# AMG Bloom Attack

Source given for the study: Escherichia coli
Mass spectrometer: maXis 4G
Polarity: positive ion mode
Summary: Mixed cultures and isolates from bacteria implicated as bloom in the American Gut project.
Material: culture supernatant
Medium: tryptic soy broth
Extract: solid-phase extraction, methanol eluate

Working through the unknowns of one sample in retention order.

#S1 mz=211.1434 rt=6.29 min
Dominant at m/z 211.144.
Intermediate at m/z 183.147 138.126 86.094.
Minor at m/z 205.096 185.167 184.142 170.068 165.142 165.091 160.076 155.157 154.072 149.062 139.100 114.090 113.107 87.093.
Ion formula probably C11H19N2O2+.

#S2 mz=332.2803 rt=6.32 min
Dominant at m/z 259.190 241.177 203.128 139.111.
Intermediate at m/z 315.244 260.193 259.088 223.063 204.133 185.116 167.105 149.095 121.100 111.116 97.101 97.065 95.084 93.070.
Likely Dibutyl sebacate, CCCCOC(=O)CCCCCCCCC(=O)OCCCC (C18H34O4, [M+NH4]+). Likely class: Fatty Acyls. Confidence 0.78.
Ranked candidates for C18H34O4 [M+NH4]+: Dibutyl sebacate, CCCCOC(=O)CCCCCCCCC(=O)OCCCC (0.78); 1-O-butyl 10-O-(2-methylpropyl) decanedioate, CCCCOC(=O)CCCCCCCCC(=O)OCC(C)C (0.06); 10-octoxy-10-oxodecanoic acid, CCCCCCCCOC(=O)CCCCCCCCC(=O)O (0.04); none of these (0.12)
Peak assignments: 259.190: C14H27O4+ loss of C4H11N; 203.128: C10H19O4+; 167.105: C10H15O2+; 149.095: C10H13O+; 139.111: C9H15O+; 121.100: C9H13+; 111.116: C8H15+; 97.101: C7H13+; 97.065: C6H9O+; 95.084: C7H11+; 93.070: C7H9+

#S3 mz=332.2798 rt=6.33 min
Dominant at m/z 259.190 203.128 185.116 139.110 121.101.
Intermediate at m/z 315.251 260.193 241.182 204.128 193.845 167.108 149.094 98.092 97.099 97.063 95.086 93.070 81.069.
Likely Dibutyl sebacate, CCCCOC(=O)CCCCCCCCC(=O)OCCCC (C18H34O4, [M+NH4]+). Likely class: Fatty Acyls. Confidence 0.78.
Ranked candidates for C18H34O4 [M+NH4]+: Dibutyl sebacate, CCCCOC(=O)CCCCCCCCC(=O)OCCCC (0.78); 1-O-butyl 10-O-(2-methylpropyl) decanedioate, CCCCOC(=O)CCCCCCCCC(=O)OCC(C)C (0.06); 10-octoxy-10-oxodecanoic acid, CCCCCCCCOC(=O)CCCCCCCCC(=O)O (0.04); none of these (0.12)
Peak assignments: 315.251: C18H35O4+ loss of NH3; 259.190: C14H27O4+ loss of C4H11N; 203.128: C10H19O4+; 167.108: C10H15O2+; 139.110: C9H15O+; 121.101: C9H13+; 95.086: C7H11+; 93.070: C7H9+; 81.069: C6H9+

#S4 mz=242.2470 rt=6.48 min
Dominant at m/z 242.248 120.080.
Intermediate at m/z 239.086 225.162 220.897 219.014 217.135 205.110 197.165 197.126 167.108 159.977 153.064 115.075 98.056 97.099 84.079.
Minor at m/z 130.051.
Ion formula probably C15H32NO+. A better scan would help confirm this.

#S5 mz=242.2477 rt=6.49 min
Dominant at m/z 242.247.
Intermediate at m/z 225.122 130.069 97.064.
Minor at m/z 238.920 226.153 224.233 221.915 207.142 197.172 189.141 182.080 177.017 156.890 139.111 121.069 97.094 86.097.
Ion formula probably C15H32NO+. A better scan would help confirm this.

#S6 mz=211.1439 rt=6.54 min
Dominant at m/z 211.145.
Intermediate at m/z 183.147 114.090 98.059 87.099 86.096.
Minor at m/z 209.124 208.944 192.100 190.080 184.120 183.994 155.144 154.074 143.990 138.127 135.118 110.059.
[M+H]+ of C11H18N2O2; a weak lead is Cyclo(proline-leucine), CC(C)CC1NC(=O)C2CCCN2C1=O or something close to it. Likely class: Carboxylic acids and derivatives. Confidence 0.63.
Ranked candidates for C11H18N2O2 [M+H]+: Cyclo(proline-leucine), CC(C)CC1NC(=O)C2CCCN2C1=O (0.43); CCCCC1NC(=O)C2CCCN2C1=O (0.09); none of these (0.48)
Peak assignments: 211.145: precursor; 183.147: C10H19N2O+ loss of CO; 155.144: C10H19O+ loss of CN2O; 138.127: C9H16N+ loss of C2H3NO2; 135.118: C10H15+ loss of CH4N2O2; 114.090: C6H12NO+ loss of C5H7NO; 110.059: C6H8NO+; 98.059: C5H8NO+; 86.096: C5H12N+

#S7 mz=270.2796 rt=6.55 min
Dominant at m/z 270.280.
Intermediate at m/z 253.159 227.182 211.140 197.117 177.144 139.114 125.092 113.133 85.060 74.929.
Ion formula probably C17H36NO+. A better scan would help confirm this.

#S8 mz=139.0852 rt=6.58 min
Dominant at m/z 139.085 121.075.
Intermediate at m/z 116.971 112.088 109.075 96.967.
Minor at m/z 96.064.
Ion C7H11N2O+, likely [M+H]+ of C7H10N2O; structure open. A better scan would help confirm this. Confidence 0.86.
Ranked candidates for C7H10N2O [M+H]+: 3-(2-methyl-1H-imidazol-5-yl)prop-2-en-1-ol, Cc1ncc(C=CCO)[nH]1 (0.14); 2,3,4,5-tetrahydro-1H-indazol-4-ol, OC1CC=CC2=C1CNN2 (0.05); (5,6-dimethylpyrazin-2-yl)methanol, Cc1ncc(CO)nc1C (0.04); (3-amino-5-methyl-4-pyridinyl)methanol, Cc1cncc(N)c1CO (0.03); none of these (0.74)
Peak assignments: 139.085: precursor; 121.075: C7H9N2+ loss of H2O; 109.075: C6H9N2+ loss of CH2O

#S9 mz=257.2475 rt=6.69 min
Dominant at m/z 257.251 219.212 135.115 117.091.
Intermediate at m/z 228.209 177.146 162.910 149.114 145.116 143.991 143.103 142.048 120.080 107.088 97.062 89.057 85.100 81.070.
Formula candidates: C16H33O2+ 0.24. Fragments with one fitting formula: 85.100 C6H13+.

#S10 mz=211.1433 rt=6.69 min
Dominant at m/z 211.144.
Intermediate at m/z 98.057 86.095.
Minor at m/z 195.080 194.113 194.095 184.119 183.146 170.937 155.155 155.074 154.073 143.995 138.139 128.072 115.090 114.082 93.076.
Ion formula probably C11H19N2O2+.

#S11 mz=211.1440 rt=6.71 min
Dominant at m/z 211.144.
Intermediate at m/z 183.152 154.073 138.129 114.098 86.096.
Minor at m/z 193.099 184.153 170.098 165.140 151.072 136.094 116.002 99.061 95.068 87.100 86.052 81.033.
The ion is C11H19N2O2+.

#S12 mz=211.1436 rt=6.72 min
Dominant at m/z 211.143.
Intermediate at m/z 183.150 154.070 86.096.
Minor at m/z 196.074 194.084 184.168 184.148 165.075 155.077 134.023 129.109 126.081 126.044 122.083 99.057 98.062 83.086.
Ion C11H19N2O2+, likely [M+H]+ of C11H18N2O2; structure open.

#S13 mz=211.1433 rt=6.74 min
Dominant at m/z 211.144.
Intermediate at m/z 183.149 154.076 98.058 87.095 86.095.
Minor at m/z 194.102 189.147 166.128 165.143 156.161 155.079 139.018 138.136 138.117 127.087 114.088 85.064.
Ion formula probably C11H19N2O2+.

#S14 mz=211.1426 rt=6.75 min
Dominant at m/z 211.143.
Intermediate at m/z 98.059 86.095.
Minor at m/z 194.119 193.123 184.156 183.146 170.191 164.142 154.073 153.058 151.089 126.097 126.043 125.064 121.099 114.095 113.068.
Ion formula probably C11H19N2O2+. Likely class: Carboxylic acids and derivatives. Confidence 0.73.
Ranked candidates for C11H18N2O2 [M+H]+: Cyclo(proline-leucine), CC(C)CC1NC(=O)C2CCCN2C1=O (0.10); CCCCC1NC(=O)C2CCCN2C1=O (0.03); none of these (0.87)
Peak assignments: 211.143: precursor; 194.119: C11H16NO2+ loss of NH3; 121.099: C4H13N2O2+ loss of C7H6; 98.059: C5H8NO+; 86.095: C5H12N+

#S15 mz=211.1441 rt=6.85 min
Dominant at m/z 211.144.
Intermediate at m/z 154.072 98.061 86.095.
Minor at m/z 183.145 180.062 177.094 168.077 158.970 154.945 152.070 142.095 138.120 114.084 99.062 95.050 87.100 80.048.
Ion C11H19N2O2+, likely [M+H]+ of C11H18N2O2; structure open.

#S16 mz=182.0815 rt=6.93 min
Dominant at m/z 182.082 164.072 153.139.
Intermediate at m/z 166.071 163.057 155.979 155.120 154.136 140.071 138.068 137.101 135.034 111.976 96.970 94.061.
Ion formula probably C9H12NO3+.

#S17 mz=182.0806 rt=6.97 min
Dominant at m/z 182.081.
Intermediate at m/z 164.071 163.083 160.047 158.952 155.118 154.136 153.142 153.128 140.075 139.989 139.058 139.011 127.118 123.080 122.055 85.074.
The ion is C9H12NO3+. A better scan would help confirm this.

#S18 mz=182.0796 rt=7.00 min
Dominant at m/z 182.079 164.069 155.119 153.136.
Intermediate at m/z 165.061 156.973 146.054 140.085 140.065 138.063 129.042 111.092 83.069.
The ion is C9H12NO3+. A better scan would help confirm this.

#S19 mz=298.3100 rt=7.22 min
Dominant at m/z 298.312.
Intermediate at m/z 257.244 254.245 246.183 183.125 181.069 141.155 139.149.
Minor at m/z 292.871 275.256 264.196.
Ion formula probably C19H40NO+.

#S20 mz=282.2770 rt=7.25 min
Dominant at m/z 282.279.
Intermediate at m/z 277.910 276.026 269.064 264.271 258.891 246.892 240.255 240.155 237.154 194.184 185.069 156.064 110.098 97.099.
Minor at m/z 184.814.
Ion formula probably C18H36NO+. A better scan would help confirm this.

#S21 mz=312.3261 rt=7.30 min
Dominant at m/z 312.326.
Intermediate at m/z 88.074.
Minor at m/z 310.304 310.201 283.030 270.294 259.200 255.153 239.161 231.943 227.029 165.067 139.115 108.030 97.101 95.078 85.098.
Ion formula probably C20H42NO+.

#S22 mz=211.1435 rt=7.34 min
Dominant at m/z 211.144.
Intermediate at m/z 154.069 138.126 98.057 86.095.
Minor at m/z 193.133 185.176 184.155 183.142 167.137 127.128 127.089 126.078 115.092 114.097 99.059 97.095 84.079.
Ion formula probably C11H19N2O2+.

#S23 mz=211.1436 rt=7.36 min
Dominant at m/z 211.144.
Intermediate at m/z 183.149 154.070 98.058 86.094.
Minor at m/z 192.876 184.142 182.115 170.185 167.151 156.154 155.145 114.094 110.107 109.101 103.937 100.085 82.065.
[M+H]+ of C11H18N2O2; a weak lead is Cyclo(proline-leucine), CC(C)CC1NC(=O)C2CCCN2C1=O or something close to it.

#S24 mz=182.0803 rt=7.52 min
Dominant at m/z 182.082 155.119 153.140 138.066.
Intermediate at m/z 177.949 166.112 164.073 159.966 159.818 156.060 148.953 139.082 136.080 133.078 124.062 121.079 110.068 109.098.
Ion formula probably C9H12NO3+. A better scan would help confirm this.

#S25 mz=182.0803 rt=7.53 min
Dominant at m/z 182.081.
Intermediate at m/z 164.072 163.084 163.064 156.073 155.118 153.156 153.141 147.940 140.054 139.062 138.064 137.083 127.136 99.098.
Ion formula probably C9H12NO3+. A better scan would help confirm this.
